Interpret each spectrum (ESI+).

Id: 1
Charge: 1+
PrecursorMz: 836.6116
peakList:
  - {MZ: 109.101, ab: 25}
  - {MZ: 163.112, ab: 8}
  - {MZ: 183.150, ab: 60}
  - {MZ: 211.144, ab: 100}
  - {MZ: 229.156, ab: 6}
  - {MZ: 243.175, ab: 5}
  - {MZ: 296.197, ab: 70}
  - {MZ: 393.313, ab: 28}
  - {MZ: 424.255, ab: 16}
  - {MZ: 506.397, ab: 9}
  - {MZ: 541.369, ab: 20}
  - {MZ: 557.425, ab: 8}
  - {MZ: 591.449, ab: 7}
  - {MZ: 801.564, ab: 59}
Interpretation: Ion formula probably C51H82NO8+. This scan alone may not settle the call. tR 343 s.

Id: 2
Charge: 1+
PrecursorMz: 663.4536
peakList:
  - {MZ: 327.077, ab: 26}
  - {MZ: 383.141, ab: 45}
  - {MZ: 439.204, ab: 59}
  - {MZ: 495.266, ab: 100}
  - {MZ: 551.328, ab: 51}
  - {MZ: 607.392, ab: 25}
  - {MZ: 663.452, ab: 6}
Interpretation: Likely Tris(2,4-di-tert-butylphenyl)phosphate, CC(C)(C)c1ccc(OP(=O)(Oc2ccc(C(C)(C)C)cc2C(C)(C)C)Oc2ccc(C(C)(C)C)cc2C(C)(C)C)c(C(C)(C)C)c1 (C42H63O4P, [M+H]+). Class: Organic phosphoric acids and derivatives. (p = 0.77). tR 450 s.
Structure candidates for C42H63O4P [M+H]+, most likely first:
0.77 Tris(2,4-di-tert-butylphenyl)phosphate, CC(C)(C)c1ccc(OP(=O)(Oc2ccc(C(C)(C)C)cc2C(C)(C)C)Oc2ccc(C(C)(C)C)cc2C(C)(C)C)c(C(C)(C)C)c1
0.04 tris(3,5-ditert-butylphenyl) phosphate, CC(C)(C)c1cc(OP(=O)(Oc2cc(C(C)(C)C)cc(C(C)(C)C)c2)Oc2cc(C(C)(C)C)cc(C(C)(C)C)c2)cc(C(C)(C)C)c1
0.19 none of these
Peak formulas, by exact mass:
327.077 C18H16O4P+
383.141 C22H24O4P+
439.204 C26H32O4P+
495.266 C30H40O4P+ (loss of C12H24)
551.328 C34H48O4P+ (loss of C8H16)
607.392 C38H56O4P+ (loss of C4H8)
663.452 precursor

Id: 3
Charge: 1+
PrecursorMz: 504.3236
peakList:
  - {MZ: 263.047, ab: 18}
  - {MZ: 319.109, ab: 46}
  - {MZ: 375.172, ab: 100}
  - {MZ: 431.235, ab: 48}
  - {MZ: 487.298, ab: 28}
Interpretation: Tentatively CC(C)(C)c1cc2c(c(C(C)(C)C)c1)OP(=O)(O)Oc1c(cc(C(C)(C)C)cc1C(C)(C)C)C2 (C29H43O4P, [M+NH4]+). (p = 0.63). tR 353 s.
Structure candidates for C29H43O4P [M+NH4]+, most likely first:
0.63 CC(C)(C)c1cc2c(c(C(C)(C)C)c1)OP(=O)(O)Oc1c(cc(C(C)(C)C)cc1C(C)(C)C)C2
0.37 none of these
Peak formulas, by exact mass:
263.047 C13H12O4P+
319.109 C17H20O4P+ (loss of C12H27N)
375.172 C21H28O4P+ (loss of C8H19N)
431.235 C25H36O4P+ (loss of C4H11N)
487.298 C29H44O4P+ (loss of NH3)

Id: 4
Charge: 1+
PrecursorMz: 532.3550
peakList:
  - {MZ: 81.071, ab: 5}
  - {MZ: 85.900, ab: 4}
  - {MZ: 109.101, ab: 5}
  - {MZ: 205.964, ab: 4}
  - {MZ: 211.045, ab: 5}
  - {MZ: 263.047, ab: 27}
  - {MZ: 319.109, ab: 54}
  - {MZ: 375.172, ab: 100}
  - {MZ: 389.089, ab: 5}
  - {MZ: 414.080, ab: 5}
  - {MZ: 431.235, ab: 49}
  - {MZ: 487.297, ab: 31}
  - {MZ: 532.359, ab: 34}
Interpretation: Losses from the precursor: C2H7N to 487.297. Small ions: 81.071 C6H9+. Tentative formulas, best first: C33H46N3O3+ (score 0.14, explains 79%). tR 360 s.

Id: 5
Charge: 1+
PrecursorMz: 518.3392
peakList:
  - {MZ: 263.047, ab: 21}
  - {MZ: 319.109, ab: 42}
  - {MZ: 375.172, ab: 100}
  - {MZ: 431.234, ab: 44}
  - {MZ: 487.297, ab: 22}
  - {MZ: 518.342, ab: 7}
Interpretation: Losses from the precursor: CH5N to 487.297. Tentative formulas, best first: C30H49NO4P+ (score 0.20, explains 97%). tR 340 s.

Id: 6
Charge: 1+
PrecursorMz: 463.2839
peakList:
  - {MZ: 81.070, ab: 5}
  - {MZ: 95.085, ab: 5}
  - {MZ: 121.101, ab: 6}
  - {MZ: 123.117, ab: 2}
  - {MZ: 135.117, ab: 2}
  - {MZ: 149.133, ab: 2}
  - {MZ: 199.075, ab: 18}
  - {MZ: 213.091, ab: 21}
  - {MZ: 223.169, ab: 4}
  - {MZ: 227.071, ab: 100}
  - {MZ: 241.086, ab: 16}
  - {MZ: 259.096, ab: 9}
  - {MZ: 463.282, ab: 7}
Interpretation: Small ions: 121.101 C9H13+, 81.070 C6H9+. Tentative formulas, best first: C30H39O4+ (score 0.36, explains 100%); C23H44O7P+ (score 0.32, explains 100%). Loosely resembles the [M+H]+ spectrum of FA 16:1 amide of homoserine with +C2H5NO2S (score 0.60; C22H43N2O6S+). tR 343 s.

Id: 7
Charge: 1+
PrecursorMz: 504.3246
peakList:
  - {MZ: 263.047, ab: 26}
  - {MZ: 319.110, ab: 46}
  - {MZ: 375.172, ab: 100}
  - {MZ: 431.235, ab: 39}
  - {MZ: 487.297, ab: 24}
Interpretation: Tentatively CC(C)(C)c1cc2c(c(C(C)(C)C)c1)OP(=O)(O)Oc1c(cc(C(C)(C)C)cc1C(C)(C)C)C2 (C29H43O4P, [M+NH4]+). (p = 0.63). tR 349 s.
Structure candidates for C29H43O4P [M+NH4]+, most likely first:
0.63 CC(C)(C)c1cc2c(c(C(C)(C)C)c1)OP(=O)(O)Oc1c(cc(C(C)(C)C)cc1C(C)(C)C)C2
0.37 none of these
Peak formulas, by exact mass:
263.047 C13H12O4P+
319.110 C17H20O4P+ (loss of C12H27N)
375.172 C21H28O4P+ (loss of C8H19N)
431.235 C25H36O4P+ (loss of C4H11N)
487.297 C29H44O4P+ (loss of NH3)

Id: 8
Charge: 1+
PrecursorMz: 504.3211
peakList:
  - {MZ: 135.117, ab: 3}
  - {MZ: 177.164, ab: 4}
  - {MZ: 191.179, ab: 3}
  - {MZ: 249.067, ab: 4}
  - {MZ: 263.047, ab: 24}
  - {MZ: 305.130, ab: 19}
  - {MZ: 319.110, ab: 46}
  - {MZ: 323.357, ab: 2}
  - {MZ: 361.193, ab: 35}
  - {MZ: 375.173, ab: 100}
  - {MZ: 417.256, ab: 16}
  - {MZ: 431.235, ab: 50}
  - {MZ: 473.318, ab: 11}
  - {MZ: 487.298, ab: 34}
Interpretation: Tentatively CC(C)(C)c1cc2c(c(C(C)(C)C)c1)OP(=O)(O)Oc1c(cc(C(C)(C)C)cc1C(C)(C)C)C2 (C29H43O4P, [M+NH4]+). (p = 0.60). tR 355 s.
Structure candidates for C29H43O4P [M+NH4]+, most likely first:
0.60 CC(C)(C)c1cc2c(c(C(C)(C)C)c1)OP(=O)(O)Oc1c(cc(C(C)(C)C)cc1C(C)(C)C)C2
0.40 none of these
Peak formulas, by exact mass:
263.047 C13H12O4P+
305.130 C17H22O3P+ (loss of C12H25NO)
319.110 C17H20O4P+ (loss of C12H27N)
361.193 C21H30O3P+ (loss of C8H17NO)
375.173 C21H28O4P+ (loss of C8H19N)
417.256 C25H38O3P+ (loss of C4H9NO)
431.235 C25H36O4P+ (loss of C4H11N)
487.298 C29H44O4P+ (loss of NH3)

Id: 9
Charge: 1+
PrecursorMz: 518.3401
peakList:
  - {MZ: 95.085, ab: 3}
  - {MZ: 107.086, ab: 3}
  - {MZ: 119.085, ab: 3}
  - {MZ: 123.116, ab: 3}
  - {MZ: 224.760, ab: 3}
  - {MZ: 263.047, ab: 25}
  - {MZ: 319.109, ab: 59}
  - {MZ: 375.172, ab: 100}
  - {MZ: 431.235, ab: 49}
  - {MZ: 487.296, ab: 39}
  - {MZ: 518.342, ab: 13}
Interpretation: Losses from the precursor: CH5N to 487.296. Tentative formulas, best first: C30H49NO4P+ (score 0.21, explains 96%). tR 346 s.

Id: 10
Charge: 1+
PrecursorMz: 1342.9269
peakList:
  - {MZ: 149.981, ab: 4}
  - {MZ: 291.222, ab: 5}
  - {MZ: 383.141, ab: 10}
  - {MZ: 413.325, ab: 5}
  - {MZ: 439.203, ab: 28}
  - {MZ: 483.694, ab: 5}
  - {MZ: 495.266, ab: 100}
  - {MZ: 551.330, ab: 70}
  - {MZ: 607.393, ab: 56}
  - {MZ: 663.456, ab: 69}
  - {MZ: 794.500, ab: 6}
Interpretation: Ion formula probably C84H130NO8P2+. Another ion of the same compound would help confirm this. Some main peaks are unassigned, so the spectrum may be mixed. tR 458 s.

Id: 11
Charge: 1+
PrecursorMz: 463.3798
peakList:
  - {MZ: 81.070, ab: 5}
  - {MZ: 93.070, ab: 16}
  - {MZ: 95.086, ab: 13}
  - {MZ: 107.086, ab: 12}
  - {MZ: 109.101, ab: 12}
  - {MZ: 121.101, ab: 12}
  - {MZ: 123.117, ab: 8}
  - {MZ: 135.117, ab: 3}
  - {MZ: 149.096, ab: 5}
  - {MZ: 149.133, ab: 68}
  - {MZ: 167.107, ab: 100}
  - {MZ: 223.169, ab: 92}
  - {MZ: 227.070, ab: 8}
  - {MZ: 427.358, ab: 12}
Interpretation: C29H51O4+; most likely C29H50O4 as [M+H]+. No structure assigned. (p = 0.85). tR 345 s.
Peak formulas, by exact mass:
81.070 C6H9+
93.070 C7H9+
95.086 C7H11+
107.086 C8H11+
109.101 C8H13+
121.101 C9H13+
123.117 C9H15+
149.096 C10H13O+
149.133 C11H17+
167.107 C10H15O2+
223.169 C14H23O2+
427.358 C29H47O2+ (loss of 2 H2O)

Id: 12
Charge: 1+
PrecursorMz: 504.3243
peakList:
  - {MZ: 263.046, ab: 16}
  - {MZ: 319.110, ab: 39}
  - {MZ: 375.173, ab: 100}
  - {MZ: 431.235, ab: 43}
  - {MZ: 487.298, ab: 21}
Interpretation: Tentatively CC(C)(C)c1cc2c(c(C(C)(C)C)c1)OP(=O)(O)Oc1c(cc(C(C)(C)C)cc1C(C)(C)C)C2 (C29H43O4P, [M+NH4]+). (p = 0.63). tR 359 s.
Structure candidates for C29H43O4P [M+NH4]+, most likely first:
0.63 CC(C)(C)c1cc2c(c(C(C)(C)C)c1)OP(=O)(O)Oc1c(cc(C(C)(C)C)cc1C(C)(C)C)C2
0.37 none of these
Peak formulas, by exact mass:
263.046 C13H12O4P+
319.110 C17H20O4P+ (loss of C12H27N)
375.173 C21H28O4P+ (loss of C8H19N)
431.235 C25H36O4P+ (loss of C4H11N)
487.298 C29H44O4P+ (loss of NH3)

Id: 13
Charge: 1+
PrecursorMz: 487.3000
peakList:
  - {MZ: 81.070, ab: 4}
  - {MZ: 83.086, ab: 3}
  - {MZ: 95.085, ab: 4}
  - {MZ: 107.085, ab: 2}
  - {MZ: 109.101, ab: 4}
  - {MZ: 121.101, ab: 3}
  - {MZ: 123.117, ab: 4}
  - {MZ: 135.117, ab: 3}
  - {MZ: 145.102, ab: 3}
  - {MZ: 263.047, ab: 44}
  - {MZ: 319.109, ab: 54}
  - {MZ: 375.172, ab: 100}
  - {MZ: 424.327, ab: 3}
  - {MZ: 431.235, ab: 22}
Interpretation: Tentatively CC(C)(C)c1cc2c(c(C(C)(C)C)c1)OP(=O)(O)Oc1c(cc(C(C)(C)C)cc1C(C)(C)C)C2 (C29H43O4P, [M+H]+). Class: Organic phosphoric acids and derivatives. (p = 0.53). tR 342 s.
Structure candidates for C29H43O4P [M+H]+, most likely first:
0.53 CC(C)(C)c1cc2c(c(C(C)(C)C)c1)OP(=O)(O)Oc1c(cc(C(C)(C)C)cc1C(C)(C)C)C2
0.04 CC(C)(C)c1ccc2c(C(C)(C)C)c1Cc1c(C(C)(C)C)ccc(c1C(C)(C)C)OP(=O)(O)O2
0.04 COP1(=O)Oc2c(cc(C(C)(C)C)cc2C(C)(C)C)-c2cc(C(C)(C)C)cc(C(C)(C)C)c2O1
0.04 CC(C)(C)c1cc2c(c(C(C)(C)C)c1)Cc1c(cc(C(C)(C)C)cc1C(C)(C)C)OP(=O)(O)O2
0.35 none of these
Peak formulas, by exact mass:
109.101 C8H13+
263.047 C13H12O4P+
319.109 C17H20O4P+ (loss of C12H24)
375.172 C21H28O4P+ (loss of C8H16)
431.235 C25H36O4P+ (loss of C4H8)

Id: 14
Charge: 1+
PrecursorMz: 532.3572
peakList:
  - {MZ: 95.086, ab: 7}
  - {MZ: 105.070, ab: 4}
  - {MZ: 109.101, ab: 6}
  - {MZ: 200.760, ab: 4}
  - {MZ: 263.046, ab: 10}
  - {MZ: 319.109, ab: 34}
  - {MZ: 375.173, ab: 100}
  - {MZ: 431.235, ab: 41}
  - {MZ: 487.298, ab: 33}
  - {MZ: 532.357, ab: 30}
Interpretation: Losses from the precursor: C2H7N to 487.298. Small ions: 109.101 C8H13+, 95.086 C7H11+. Tentative formulas, best first: C31H51NO4P+ (score 0.10, explains 95%). tR 364 s.

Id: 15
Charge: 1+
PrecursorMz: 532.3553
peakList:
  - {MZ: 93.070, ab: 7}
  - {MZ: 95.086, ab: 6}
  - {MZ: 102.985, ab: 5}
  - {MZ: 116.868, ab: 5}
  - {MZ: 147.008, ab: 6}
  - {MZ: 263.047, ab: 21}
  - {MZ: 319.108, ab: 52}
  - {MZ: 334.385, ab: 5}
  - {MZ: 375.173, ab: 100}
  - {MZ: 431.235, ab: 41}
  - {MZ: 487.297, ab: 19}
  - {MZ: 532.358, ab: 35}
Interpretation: Losses from the precursor: C2H7N to 487.297. Tentative formulas, best first: C31H51NO4P+ (score 0.82, explains 85%). If right, neutral C31H50NO4P, [M+H]+. If C31H51NO4P+: assigned ions: 487.297 C29H44O4P+, 431.235 C25H36O4P+, 375.173 C21H28O4P+, 319.108 C17H20O4P+, 263.047 C13H12O4P+, 95.086 C7H11+, 93.070 C7H9+. tR 350 s.

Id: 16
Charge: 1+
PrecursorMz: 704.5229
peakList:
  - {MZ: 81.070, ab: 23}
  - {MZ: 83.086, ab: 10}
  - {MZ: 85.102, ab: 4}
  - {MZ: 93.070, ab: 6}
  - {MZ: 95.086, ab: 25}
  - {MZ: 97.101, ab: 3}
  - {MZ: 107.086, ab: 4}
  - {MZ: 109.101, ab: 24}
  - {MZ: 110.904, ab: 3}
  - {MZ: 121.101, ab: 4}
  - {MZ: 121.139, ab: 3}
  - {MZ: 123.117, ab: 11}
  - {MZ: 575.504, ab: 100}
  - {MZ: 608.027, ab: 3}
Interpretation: Tentatively CCCCCC=CCC=CCCCCCCCC(=O)OC(COC(=O)CCCCCCCCCCCCCCC)COP(=O)(O)OC or a related isomer (C38H71O8P, [M+NH4]+). Class: Glycerophospholipids. (p = 0.54). tR 379 s.
Structure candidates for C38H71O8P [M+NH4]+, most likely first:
0.54 CCCCCC=CCC=CCCCCCCCC(=O)OC(COC(=O)CCCCCCCCCCCCCCC)COP(=O)(O)OC
0.04 CCCCCC=CCC=CCCCCCCCC(=O)OCC(COP(=O)(O)OC)OC(=O)CCCCCCCCCCCCCCC (in silico)
0.03 CCCCCC=CCCCCCCCC(=O)OCC(COP(=O)(O)OC)OC(=O)CCCCCCCC=CCCCCCCCCC
0.39 none of these
Peak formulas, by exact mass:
81.070 C6H9+
83.086 C6H11+
85.102 C6H13+
93.070 C7H9+
95.086 C7H11+
109.101 C8H13+
123.117 C9H15+
575.504 C37H67O4+ (loss of CH8NO4P)

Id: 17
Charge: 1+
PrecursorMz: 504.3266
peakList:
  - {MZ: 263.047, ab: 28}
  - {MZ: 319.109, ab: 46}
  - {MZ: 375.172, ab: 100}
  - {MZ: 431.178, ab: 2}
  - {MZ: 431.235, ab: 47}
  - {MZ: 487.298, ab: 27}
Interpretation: Tentatively CC(C)(C)c1cc2c(c(C(C)(C)C)c1)OP(=O)(O)Oc1c(cc(C(C)(C)C)cc1C(C)(C)C)C2 (C29H43O4P, [M+NH4]+). (p = 0.63). tR 350 s.
Structure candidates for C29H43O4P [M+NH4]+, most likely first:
0.63 CC(C)(C)c1cc2c(c(C(C)(C)C)c1)OP(=O)(O)Oc1c(cc(C(C)(C)C)cc1C(C)(C)C)C2
0.37 none of these
Peak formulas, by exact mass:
263.047 C13H12O4P+
319.109 C17H20O4P+ (loss of C12H27N)
375.172 C21H28O4P+ (loss of C8H19N)
431.235 C25H36O4P+ (loss of C4H11N)
487.298 C29H44O4P+ (loss of NH3)

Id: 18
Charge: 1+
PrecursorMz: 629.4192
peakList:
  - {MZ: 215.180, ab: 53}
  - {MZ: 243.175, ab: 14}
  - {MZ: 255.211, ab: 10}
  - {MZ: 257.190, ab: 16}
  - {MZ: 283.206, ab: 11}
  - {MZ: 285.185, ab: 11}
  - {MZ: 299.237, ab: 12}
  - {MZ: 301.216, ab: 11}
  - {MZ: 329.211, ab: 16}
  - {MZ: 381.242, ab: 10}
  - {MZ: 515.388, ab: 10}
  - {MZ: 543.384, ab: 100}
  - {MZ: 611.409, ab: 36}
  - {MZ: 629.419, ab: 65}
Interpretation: C41H57O5+; most likely C41H56O5 as [M+H]+. No structure assigned. (p = 0.74). tR 383 s.
Structure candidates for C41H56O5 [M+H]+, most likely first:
0.11 CC1(C)CCCC2(C)C3CC(=O)C45CC(CC6CC7=C(C8CC9C(C)(C=O)CCCC9(C)CC8CC7=O)C4O6)OC=C5C3CCC12 (in silico)
0.04 CC1(C)CCCC2(C)CC3CC(=O)C4=C(C3CC12)C1OC(C4)CC2CC13C(=O)CC1C(CCC4C(C)(C)CCC(=O)C14C)C3=CO2 (in silico)
0.85 none of these
Peak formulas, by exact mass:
215.180 C16H23+
243.175 C17H23O+
255.211 C19H27+
257.190 C18H25O+
283.206 C20H27O+
285.185 C19H25O2+
299.237 C21H31O+
301.216 C20H29O2+
329.211 C21H29O3+
381.242 C25H33O3+
515.388 C36H51O2+ (loss of C5H6O3)
543.384 C37H51O3+ (loss of C4H6O2)
611.409 C41H55O4+ (loss of H2O)
629.419 precursor

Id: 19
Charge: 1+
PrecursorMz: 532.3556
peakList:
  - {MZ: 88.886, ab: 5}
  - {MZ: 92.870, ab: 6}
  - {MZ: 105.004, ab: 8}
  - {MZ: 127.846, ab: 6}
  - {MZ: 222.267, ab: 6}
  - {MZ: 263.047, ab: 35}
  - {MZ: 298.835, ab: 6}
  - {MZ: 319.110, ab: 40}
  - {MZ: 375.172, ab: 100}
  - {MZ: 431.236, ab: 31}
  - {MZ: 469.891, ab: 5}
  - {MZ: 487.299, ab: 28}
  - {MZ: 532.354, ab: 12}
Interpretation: Losses from the precursor: C2H7N to 487.299. Tentative formulas, best first: C31H51NO4P+ (score 0.21, explains 66%). tR 371 s.

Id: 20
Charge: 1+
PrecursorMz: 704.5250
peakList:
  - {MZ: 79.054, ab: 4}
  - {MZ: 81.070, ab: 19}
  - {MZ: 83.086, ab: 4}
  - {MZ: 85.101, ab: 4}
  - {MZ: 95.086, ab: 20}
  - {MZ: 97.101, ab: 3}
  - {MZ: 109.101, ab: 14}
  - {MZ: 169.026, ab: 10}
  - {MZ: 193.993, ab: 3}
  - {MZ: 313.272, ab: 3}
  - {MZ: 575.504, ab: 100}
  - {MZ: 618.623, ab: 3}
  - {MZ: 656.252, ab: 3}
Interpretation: Tentatively CCCCCC=CCC=CCCCCCCCC(=O)OC(COC(=O)CCCCCCCCCCCCCCC)COP(=O)(O)OC or a related isomer (C38H71O8P, [M+NH4]+). Class: Glycerophospholipids. (p = 0.54). tR 383 s.
Structure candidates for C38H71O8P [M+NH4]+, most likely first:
0.54 CCCCCC=CCC=CCCCCCCCC(=O)OC(COC(=O)CCCCCCCCCCCCCCC)COP(=O)(O)OC
0.04 CCCCCC=CCC=CCCCCCCCC(=O)OCC(COP(=O)(O)OC)OC(=O)CCCCCCCCCCCCCCC (in silico)
0.03 CCCCCC=CCCCCCCCC(=O)OCC(COP(=O)(O)OC)OC(=O)CCCCCCCC=CCCCCCCCCC
0.39 none of these
Peak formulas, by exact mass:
81.070 C6H9+
83.086 C6H11+
85.101 C6H13+
95.086 C7H11+
109.101 C8H13+
169.026 C4H10O5P+
575.504 C37H67O4+ (loss of CH8NO4P)

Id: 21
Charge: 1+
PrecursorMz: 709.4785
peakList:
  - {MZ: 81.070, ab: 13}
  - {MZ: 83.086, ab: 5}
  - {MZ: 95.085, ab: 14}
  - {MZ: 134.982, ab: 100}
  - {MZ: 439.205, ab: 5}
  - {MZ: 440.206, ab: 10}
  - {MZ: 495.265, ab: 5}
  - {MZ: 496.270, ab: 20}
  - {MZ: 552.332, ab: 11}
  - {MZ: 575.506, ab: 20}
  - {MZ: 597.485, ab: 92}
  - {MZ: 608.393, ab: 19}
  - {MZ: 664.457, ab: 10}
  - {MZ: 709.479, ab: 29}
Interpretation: C38H71NaO8P+; most likely C38H71O8P as [M+Na]+. No structure assigned. Class: Glycerophospholipids. (p = 0.92). tR 461 s.
Structure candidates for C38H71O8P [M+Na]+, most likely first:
0.30 CCCCCC=CCC=CCCCCCCCC(=O)OC(COC(=O)CCCCCCCCCCCCCCC)COP(=O)(O)OC
0.05 CCCC=CCC=CCCCCCCCC(=O)OC(COC(=O)CCCCCCCCCCCCCCCCC)COP(=O)(O)OC
0.05 CCCCCCC=CCC=CCCCCCCCC(=O)OC(COC(=O)CCCCCCCCCCCCCC)COP(=O)(O)OC
0.04 CCCCC=CCCCCCCCC(=O)OCC(COP(=O)(O)OC)OC(=O)CCCCCCCCCC=CCCCCCCCC
0.03 CCCCC=CCC=CCCCCCCCC(=O)OC(COC(=O)CCCCCCCCCCCCCCCC)COP(=O)(O)OC
0.53 none of these
Peak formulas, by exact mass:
81.070 C6H9+
83.086 C6H11+
95.085 C7H11+
134.982 CH5NaO4P+
575.506 C37H67O4+ (loss of CH4NaO4P)
709.479 precursor

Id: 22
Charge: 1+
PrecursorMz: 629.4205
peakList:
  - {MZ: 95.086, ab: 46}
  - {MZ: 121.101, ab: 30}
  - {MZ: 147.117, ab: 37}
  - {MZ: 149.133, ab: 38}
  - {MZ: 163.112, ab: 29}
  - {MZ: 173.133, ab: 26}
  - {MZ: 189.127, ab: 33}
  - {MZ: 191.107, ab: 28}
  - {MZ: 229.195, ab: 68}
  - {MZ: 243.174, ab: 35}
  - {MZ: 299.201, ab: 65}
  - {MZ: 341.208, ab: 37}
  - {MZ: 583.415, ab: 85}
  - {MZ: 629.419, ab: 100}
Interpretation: Ion formula probably C41H57O5+. (p = 0.76). tR 366 s.
Peak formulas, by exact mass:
95.086 C7H11+
121.101 C9H13+
147.117 C11H15+
149.133 C11H17+
163.112 C11H15O+
173.133 C13H17+
189.127 C13H17O+
191.107 C12H15O2+
229.195 C17H25+
243.174 C17H23O+
299.201 C20H27O2+
583.415 C40H55O3+ (loss of CH2O2)
629.419 precursor

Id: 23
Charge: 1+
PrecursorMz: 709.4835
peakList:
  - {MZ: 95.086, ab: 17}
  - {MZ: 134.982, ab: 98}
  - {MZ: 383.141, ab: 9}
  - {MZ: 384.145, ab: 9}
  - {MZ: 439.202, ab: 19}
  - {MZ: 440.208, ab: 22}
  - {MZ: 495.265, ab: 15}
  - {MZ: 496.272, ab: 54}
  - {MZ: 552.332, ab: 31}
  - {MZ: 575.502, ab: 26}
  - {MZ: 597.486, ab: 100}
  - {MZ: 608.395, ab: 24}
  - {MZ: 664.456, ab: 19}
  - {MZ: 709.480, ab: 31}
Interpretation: C38H71NaO8P+; most likely C38H71O8P as [M+Na]+. No structure assigned. Class: Glycerophospholipids. (p = 0.92). tR 460 s.
Structure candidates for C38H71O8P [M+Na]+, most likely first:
0.30 CCCCCC=CCC=CCCCCCCCC(=O)OC(COC(=O)CCCCCCCCCCCCCCC)COP(=O)(O)OC
0.05 CCCC=CCC=CCCCCCCCC(=O)OC(COC(=O)CCCCCCCCCCCCCCCCC)COP(=O)(O)OC
0.05 CCCCCCC=CCC=CCCCCCCCC(=O)OC(COC(=O)CCCCCCCCCCCCCC)COP(=O)(O)OC
0.04 CCCCC=CCCCCCCCC(=O)OCC(COP(=O)(O)OC)OC(=O)CCCCCCCCCC=CCCCCCCCC
0.03 CCCCC=CCC=CCCCCCCCC(=O)OC(COC(=O)CCCCCCCCCCCCCCCC)COP(=O)(O)OC
0.53 none of these
Peak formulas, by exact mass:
95.086 C7H11+
134.982 CH5NaO4P+
709.480 precursor

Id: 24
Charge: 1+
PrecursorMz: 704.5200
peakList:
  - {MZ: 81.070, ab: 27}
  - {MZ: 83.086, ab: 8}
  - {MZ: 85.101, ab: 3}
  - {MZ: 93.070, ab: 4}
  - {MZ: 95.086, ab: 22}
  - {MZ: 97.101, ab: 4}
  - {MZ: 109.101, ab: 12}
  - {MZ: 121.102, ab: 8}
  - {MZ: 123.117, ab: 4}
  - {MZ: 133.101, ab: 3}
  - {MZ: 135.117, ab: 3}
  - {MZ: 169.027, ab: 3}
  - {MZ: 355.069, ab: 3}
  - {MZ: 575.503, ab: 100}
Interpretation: Tentatively CCCCCC=CCC=CCCCCCCCC(=O)OC(COC(=O)CCCCCCCCCCCCCCC)COP(=O)(O)OC or a related isomer (C38H71O8P, [M+NH4]+). Class: Glycerophospholipids. (p = 0.55). tR 361 s.
Structure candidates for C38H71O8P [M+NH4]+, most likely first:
0.55 CCCCCC=CCC=CCCCCCCCC(=O)OC(COC(=O)CCCCCCCCCCCCCCC)COP(=O)(O)OC
0.04 CCCCCC=CCC=CCCCCCCCC(=O)OCC(COP(=O)(O)OC)OC(=O)CCCCCCCCCCCCCCC (in silico)
0.03 CCCCCC=CCCCCCCCC(=O)OCC(COP(=O)(O)OC)OC(=O)CCCCCCCC=CCCCCCCCCC
0.38 none of these
Peak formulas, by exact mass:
81.070 C6H9+
83.086 C6H11+
95.086 C7H11+
97.101 C7H13+
109.101 C8H13+
121.102 C9H13+
575.503 C37H67O4+ (loss of CH8NO4P)

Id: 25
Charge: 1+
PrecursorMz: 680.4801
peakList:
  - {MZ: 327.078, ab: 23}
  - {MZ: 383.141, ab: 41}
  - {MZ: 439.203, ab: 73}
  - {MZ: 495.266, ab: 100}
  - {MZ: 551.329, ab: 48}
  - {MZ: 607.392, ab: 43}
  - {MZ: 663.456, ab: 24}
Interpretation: Likely Tris(2,4-di-tert-butylphenyl)phosphate, CC(C)(C)c1ccc(OP(=O)(Oc2ccc(C(C)(C)C)cc2C(C)(C)C)Oc2ccc(C(C)(C)C)cc2C(C)(C)C)c(C(C)(C)C)c1 (C42H63O4P, [M+NH4]+). Class: Organic phosphoric acids and derivatives. (p = 0.84). tR 450 s.
Structure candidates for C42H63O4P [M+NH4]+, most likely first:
0.84 Tris(2,4-di-tert-butylphenyl)phosphate, CC(C)(C)c1ccc(OP(=O)(Oc2ccc(C(C)(C)C)cc2C(C)(C)C)Oc2ccc(C(C)(C)C)cc2C(C)(C)C)c(C(C)(C)C)c1
0.16 none of these
Peak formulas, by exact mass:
327.078 C18H16O4P+
383.141 C22H24O4P+
439.203 C26H32O4P+
495.266 C30H40O4P+ (loss of C12H27N)
551.329 C34H48O4P+ (loss of C8H19N)
607.392 C38H56O4P+ (loss of C4H11N)
663.456 C42H64O4P+ (loss of NH3)

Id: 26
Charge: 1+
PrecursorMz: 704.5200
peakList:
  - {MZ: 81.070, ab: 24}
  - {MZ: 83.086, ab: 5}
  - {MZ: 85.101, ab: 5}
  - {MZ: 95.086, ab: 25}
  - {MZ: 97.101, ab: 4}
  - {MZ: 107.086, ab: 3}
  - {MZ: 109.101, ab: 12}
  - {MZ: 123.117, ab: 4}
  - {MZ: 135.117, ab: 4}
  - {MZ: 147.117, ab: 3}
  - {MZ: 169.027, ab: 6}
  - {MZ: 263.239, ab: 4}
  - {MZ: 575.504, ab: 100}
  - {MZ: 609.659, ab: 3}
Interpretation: Tentatively CCCCCC=CCC=CCCCCCCCC(=O)OC(COC(=O)CCCCCCCCCCCCCCC)COP(=O)(O)OC or a related isomer (C38H71O8P, [M+NH4]+). Class: Glycerophospholipids. (p = 0.54). tR 389 s.
Structure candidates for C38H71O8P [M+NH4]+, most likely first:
0.54 CCCCCC=CCC=CCCCCCCCC(=O)OC(COC(=O)CCCCCCCCCCCCCCC)COP(=O)(O)OC
0.04 CCCCCC=CCC=CCCCCCCCC(=O)OCC(COP(=O)(O)OC)OC(=O)CCCCCCCCCCCCCCC (in silico)
0.03 CCCCCC=CCCCCCCCC(=O)OCC(COP(=O)(O)OC)OC(=O)CCCCCCCC=CCCCCCCCCC
0.39 none of these
Peak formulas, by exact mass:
81.070 C6H9+
83.086 C6H11+
85.101 C6H13+
95.086 C7H11+
109.101 C8H13+
123.117 C9H15+
169.027 C4H10O5P+
575.504 C37H67O4+ (loss of CH8NO4P)

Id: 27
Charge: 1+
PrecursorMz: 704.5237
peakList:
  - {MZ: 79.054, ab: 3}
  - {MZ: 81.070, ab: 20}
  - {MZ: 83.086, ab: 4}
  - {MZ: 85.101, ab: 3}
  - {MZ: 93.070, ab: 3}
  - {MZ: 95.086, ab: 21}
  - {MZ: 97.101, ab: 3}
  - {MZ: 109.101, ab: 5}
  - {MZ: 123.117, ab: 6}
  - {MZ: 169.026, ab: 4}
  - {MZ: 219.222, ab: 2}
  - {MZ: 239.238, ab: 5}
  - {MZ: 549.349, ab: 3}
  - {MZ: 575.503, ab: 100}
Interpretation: Tentatively CCCCCC=CCC=CCCCCCCCC(=O)OC(COC(=O)CCCCCCCCCCCCCCC)COP(=O)(O)OC or a related isomer (C38H71O8P, [M+NH4]+). Class: Glycerophospholipids. (p = 0.54). tR 374 s.
Structure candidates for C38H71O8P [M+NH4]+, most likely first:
0.54 CCCCCC=CCC=CCCCCCCCC(=O)OC(COC(=O)CCCCCCCCCCCCCCC)COP(=O)(O)OC
0.04 CCCCCC=CCC=CCCCCCCCC(=O)OCC(COP(=O)(O)OC)OC(=O)CCCCCCCCCCCCCCC (in silico)
0.03 CCCCCC=CCCCCCCCC(=O)OCC(COP(=O)(O)OC)OC(=O)CCCCCCCC=CCCCCCCCCC
0.39 none of these
Peak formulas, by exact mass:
81.070 C6H9+
83.086 C6H11+
95.086 C7H11+
109.101 C8H13+
123.117 C9H15+
239.238 C16H31O+
575.503 C37H67O4+ (loss of CH8NO4P)

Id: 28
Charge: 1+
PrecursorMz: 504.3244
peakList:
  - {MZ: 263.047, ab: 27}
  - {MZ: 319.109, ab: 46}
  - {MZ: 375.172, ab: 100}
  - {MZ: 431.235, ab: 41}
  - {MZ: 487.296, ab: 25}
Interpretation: Tentatively CC(C)(C)c1cc2c(c(C(C)(C)C)c1)OP(=O)(O)Oc1c(cc(C(C)(C)C)cc1C(C)(C)C)C2 (C29H43O4P, [M+NH4]+). (p = 0.63). tR 344 s.
Structure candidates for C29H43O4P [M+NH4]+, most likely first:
0.63 CC(C)(C)c1cc2c(c(C(C)(C)C)c1)OP(=O)(O)Oc1c(cc(C(C)(C)C)cc1C(C)(C)C)C2
0.37 none of these
Peak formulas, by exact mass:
263.047 C13H12O4P+
319.109 C17H20O4P+ (loss of C12H27N)
375.172 C21H28O4P+ (loss of C8H19N)
431.235 C25H36O4P+ (loss of C4H11N)
487.296 C29H44O4P+ (loss of NH3)

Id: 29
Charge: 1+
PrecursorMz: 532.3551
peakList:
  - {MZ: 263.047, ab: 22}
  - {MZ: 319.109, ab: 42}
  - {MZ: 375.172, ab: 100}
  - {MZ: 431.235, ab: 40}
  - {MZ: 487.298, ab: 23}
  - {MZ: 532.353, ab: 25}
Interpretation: Losses from the precursor: C2H7N to 487.298. Tentative formulas, best first: C31H51NO4P+ (score 0.26, explains 100%). tR 344 s.

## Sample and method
Organisms in the study include: Pseudomonas, Bacillus, Melon
Acquired on: Q Exactive
Material: soil
Treatment: Bacillus FZB42
Data set: bacterized plants
